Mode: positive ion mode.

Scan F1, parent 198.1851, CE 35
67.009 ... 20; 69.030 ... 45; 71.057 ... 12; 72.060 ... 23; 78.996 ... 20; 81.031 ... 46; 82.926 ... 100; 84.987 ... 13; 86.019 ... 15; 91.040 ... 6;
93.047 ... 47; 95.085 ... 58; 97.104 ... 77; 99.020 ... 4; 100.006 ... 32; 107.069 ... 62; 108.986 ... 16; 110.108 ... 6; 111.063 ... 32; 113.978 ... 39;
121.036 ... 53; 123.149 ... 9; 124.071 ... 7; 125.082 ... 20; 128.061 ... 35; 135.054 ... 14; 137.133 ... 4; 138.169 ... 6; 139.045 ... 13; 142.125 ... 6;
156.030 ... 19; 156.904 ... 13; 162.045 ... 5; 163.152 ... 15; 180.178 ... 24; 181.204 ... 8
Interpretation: Tentative composition C12H24NO+. Much of the strong signal is not assigned to this ion. The spectrum may be mixed. RT 4910 s.

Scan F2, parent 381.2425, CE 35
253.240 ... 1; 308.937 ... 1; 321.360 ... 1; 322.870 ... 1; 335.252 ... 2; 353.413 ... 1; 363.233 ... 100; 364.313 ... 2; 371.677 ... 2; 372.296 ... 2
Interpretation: Losses from the precursor: H2O to 363.233. Formula: undetermined. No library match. RT 4935 s.

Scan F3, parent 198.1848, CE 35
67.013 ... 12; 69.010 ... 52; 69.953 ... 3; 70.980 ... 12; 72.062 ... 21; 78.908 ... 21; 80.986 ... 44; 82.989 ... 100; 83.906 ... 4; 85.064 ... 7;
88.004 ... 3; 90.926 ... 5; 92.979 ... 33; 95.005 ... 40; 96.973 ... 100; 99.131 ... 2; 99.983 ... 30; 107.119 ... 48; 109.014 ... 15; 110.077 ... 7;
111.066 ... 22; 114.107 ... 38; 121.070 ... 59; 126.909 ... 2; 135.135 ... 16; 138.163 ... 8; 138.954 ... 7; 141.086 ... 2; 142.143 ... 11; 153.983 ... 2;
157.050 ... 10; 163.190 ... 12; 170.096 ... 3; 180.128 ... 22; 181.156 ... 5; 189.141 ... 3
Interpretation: Tentative composition C12H24NO+. Much of the strong signal is not assigned to this ion. The spectrum may be mixed. RT 4885 s.

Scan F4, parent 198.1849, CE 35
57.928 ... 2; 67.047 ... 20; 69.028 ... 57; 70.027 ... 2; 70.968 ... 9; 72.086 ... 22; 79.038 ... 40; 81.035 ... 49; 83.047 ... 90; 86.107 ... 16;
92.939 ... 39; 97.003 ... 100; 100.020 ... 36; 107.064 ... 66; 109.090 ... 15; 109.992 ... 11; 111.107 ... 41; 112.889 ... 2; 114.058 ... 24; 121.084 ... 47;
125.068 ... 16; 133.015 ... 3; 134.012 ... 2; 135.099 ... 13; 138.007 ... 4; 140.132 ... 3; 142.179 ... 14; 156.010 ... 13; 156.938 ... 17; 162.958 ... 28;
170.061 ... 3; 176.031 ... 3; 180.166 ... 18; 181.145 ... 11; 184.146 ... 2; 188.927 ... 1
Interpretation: Tentative composition C12H24NO+. Much of the strong signal is not assigned to this ion. RT 4912 s.

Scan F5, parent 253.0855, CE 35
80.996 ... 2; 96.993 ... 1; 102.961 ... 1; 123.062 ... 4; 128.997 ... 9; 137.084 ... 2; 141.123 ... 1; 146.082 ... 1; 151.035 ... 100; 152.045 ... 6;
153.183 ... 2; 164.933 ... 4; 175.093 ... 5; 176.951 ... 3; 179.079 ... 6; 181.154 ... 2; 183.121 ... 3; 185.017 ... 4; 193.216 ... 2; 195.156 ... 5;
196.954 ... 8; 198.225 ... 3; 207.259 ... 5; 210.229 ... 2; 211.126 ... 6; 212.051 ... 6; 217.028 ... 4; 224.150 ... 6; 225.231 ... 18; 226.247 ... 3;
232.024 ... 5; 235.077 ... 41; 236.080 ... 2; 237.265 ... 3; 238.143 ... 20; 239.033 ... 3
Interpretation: Tentative composition C16H13O3+. This ion alone may not settle the call. Much of the strong signal is not assigned to this ion. RT 4944 s.

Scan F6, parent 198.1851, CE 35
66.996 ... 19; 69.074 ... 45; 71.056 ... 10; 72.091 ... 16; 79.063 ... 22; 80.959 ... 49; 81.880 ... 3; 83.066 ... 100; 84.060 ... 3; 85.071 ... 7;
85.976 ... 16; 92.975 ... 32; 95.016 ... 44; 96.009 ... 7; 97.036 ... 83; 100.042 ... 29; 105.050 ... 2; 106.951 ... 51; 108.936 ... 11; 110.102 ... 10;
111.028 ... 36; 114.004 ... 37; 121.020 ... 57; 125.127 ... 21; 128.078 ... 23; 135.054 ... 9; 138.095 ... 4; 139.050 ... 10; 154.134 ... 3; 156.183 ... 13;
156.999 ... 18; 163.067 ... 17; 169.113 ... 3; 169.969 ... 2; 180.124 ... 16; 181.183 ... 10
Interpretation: Tentative composition C12H24NO+. Much of the strong signal is not assigned to this ion. RT 4859 s.

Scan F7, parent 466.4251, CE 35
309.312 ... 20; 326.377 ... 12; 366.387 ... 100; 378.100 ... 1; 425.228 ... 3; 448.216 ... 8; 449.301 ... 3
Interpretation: Formula candidates: C29H56NO3+ (score 0.53, explains 54%). The first would be C29H55NO3 as [M+H]+. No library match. The spectrum may be mixed. RT 4878 s.

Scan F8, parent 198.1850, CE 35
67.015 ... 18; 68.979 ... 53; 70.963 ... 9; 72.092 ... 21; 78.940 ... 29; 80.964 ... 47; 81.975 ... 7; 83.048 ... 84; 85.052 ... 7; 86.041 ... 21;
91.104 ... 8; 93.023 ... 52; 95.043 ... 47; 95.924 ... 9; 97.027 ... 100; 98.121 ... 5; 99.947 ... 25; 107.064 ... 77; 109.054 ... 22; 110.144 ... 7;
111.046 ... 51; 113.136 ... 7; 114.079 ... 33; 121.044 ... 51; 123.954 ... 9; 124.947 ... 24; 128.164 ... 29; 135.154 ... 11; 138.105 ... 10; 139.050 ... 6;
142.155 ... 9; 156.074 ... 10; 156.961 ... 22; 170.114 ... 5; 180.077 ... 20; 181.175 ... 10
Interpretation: Tentative composition C12H24NO+. Much of the strong signal is not assigned to this ion. RT 4883 s.

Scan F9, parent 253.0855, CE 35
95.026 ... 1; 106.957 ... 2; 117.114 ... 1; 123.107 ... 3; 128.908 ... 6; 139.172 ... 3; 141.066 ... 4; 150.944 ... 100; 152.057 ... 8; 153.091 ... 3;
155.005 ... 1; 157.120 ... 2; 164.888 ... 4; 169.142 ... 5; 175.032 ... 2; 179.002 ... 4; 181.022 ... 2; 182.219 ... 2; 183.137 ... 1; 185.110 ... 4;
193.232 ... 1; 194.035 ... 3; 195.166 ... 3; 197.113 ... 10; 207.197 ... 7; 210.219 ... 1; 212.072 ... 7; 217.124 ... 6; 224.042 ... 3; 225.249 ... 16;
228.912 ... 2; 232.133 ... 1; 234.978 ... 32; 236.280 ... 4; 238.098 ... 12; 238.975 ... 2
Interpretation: Tentative composition C16H13O3+. This ion alone may not settle the call. Much of the strong signal is not assigned to this ion. RT 4939 s.

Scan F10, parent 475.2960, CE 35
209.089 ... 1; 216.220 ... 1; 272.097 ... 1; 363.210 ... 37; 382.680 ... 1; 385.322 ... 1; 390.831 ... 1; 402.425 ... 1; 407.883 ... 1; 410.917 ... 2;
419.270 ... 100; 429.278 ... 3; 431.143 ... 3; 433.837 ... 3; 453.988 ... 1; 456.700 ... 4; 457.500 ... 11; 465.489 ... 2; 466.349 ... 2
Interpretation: Formula candidates: C30H39N2O3+ (score 0.25, explains 47%). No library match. RT 4894 s.

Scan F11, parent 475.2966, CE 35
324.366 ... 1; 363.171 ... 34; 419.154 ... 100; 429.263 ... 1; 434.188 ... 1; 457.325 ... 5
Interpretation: Tentative composition C28H44O4P+. Much of the strong signal is not assigned to this ion. RT 4947 s.

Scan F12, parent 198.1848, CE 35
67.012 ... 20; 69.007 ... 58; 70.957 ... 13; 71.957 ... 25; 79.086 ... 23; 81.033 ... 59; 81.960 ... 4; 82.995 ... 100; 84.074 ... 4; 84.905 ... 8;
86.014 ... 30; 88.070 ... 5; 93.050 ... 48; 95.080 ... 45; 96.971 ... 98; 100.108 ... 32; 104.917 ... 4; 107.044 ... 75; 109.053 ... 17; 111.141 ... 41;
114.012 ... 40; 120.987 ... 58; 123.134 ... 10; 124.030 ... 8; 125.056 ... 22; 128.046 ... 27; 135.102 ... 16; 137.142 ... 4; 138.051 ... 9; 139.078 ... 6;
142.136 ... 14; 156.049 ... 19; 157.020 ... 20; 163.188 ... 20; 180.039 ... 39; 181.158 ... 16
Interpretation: Tentative composition C12H24NO+. Much of the strong signal is not assigned to this ion. RT 4936 s.

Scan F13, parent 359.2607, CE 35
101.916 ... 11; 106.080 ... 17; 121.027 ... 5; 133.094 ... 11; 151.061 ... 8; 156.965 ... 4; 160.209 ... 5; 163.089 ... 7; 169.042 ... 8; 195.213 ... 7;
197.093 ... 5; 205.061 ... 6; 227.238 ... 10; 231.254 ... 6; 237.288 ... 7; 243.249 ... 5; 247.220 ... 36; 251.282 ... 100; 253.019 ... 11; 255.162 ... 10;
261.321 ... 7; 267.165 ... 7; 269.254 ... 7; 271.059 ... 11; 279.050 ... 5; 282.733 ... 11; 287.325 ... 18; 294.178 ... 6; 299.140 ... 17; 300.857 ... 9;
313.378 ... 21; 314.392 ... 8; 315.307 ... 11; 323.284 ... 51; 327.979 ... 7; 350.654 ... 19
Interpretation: Losses from the precursor: HCl to 323.284. Fragments with one fitting formula: 151.061 C6H7N4O+. Formula: undetermined. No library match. RT 4957 s.

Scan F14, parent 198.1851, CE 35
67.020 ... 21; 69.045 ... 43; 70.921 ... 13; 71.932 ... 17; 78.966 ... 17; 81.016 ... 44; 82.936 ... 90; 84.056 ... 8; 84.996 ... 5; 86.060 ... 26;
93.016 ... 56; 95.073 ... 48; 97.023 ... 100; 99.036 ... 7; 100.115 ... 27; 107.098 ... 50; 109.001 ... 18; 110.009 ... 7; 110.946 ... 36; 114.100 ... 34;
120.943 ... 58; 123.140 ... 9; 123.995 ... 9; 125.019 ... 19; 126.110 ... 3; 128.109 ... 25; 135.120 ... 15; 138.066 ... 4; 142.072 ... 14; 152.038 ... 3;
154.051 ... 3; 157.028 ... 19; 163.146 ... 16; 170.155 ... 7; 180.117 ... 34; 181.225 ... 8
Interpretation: Tentative composition C12H24NO+. Much of the strong signal is not assigned to this ion. The spectrum may be mixed. RT 4938 s.

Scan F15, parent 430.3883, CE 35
311.332 ... 100 C21H43O+; 384.377 ... 2; 412.331 ... 3
Interpretation: Tentative composition C25H52NO4+. RT 4927 s.

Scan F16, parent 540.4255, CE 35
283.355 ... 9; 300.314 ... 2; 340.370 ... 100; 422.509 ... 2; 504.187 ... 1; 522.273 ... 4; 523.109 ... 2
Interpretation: Formula candidates: C31H58NO6+ (score 0.27, explains 49%). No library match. RT 4946 s.

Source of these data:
Mass spectrometer: LTQ-FT (Thermo Fisher Scientific)
Sample metadata: blank injection
Title: LC-MS analysis of parsley
